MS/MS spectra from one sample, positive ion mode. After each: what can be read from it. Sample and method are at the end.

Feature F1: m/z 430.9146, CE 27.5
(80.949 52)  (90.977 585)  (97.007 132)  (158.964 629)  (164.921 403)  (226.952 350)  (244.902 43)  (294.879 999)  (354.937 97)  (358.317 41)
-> Likely inorganic or metal-containing ion. This scan alone may not settle the call. Estimated probability 0.78. The spectrum may be mixed. Eluted at 34.9 min.

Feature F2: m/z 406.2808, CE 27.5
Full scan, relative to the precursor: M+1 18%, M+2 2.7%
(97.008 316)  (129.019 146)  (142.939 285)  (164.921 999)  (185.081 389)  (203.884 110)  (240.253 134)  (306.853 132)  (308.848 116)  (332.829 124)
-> Ion formula probably C20H40NO7+. The call may need more than this one scan. Much of the strong signal is not assigned to this ion. Eluted at 34.9 min.

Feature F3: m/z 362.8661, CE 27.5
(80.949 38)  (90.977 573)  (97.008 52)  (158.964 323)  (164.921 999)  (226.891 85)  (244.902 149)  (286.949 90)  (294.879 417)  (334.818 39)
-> Likely inorganic or metal-containing ion. Estimated probability 0.80. The spectrum may be mixed. Eluted at 34.9 min.

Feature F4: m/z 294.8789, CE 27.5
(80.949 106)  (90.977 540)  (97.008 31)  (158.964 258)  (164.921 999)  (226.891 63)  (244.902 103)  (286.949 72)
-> Likely inorganic or metal-containing ion. Estimated probability 0.80. The spectrum may be mixed. Eluted at 34.9 min.

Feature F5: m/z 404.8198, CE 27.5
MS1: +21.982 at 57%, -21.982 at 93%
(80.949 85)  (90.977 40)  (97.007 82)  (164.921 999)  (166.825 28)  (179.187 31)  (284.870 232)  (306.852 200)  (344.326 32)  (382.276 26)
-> Likely inorganic or metal-containing ion. Estimated probability 0.80. Eluted at 34.9 min.

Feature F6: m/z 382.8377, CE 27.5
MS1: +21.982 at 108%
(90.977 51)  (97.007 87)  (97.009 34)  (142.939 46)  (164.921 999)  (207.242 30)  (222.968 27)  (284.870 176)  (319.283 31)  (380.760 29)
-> Likely inorganic or metal-containing ion. Estimated probability 0.80. Eluted at 34.9 min.

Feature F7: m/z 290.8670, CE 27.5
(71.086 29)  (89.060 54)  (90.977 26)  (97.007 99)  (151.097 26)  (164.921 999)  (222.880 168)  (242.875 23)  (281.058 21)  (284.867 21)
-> Likely inorganic or metal-containing ion. Estimated probability 0.80. Eluted at 34.9 min.

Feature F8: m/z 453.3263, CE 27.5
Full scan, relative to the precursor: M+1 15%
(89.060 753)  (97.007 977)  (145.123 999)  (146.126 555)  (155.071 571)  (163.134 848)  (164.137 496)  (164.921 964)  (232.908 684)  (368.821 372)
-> Composition C22H46NO8+; not identified further. What was isolated is the M+1 isotope of that ion. Eluted at 34.9 min.

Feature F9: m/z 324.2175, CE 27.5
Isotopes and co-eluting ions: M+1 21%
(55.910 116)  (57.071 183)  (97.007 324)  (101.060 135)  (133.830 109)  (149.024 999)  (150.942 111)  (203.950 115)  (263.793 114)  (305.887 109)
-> Composition C18H30NO4+; not identified further. Class: Benzene and substituted derivatives. This scan alone may not settle the call. Estimated probability 0.94. Eluted at 34.9 min.
Structure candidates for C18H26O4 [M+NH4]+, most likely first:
- 2-O-heptyl 1-O-propyl benzene-1,2-dicarboxylate, CCCCCCCOC(=O)c1ccccc1C(=O)OCCC (13%)
- CCCOC(=O)c1ccccc1C(=O)OC(C(C)C)C(C)C (5%)
- 4-O-heptyl 1-O-propyl benzene-1,4-dicarboxylate, CCCCCCCOC(=O)c1ccc(C(=O)OCCC)cc1 (4%)
- other (78%)
Assigned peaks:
- 149.024 C8H5O3+ loss of C10H25NO
- 101.060 C5H9O2+
- 57.071 C4H9+

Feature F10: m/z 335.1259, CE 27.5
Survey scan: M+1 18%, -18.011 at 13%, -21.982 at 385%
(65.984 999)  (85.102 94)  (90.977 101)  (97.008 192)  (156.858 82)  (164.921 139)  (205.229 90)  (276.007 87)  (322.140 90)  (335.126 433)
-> Composition C19H20NaO4+; not identified further. This ion alone may not settle the call. Much of the strong signal is not assigned to this ion. Eluted at 35.0 min.

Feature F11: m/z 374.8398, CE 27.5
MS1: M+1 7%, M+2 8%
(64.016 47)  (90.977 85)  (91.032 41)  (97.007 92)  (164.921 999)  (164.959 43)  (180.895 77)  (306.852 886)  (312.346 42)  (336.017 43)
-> Likely inorganic or metal-containing ion. Estimated probability 0.80. Eluted at 35.0 min.

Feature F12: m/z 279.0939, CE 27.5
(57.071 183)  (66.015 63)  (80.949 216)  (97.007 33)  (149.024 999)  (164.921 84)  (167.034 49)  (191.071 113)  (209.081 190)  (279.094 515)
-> Ion formula probably C18H16OP+. Much of the strong signal is not assigned to this ion. The spectrum may be mixed. Eluted at 35.0 min.

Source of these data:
Organism or sample type: Homo sapiens
MS platform: Thermo Q Exactive Orbitrap
Run details: strain: TERT-hWA; method: ACN phase; reversed phase C18; positive mode; time: day 0; treatment: adipogenic differentiation cocktail; material: Adipocyte spheroids; extract: ACN phase
Data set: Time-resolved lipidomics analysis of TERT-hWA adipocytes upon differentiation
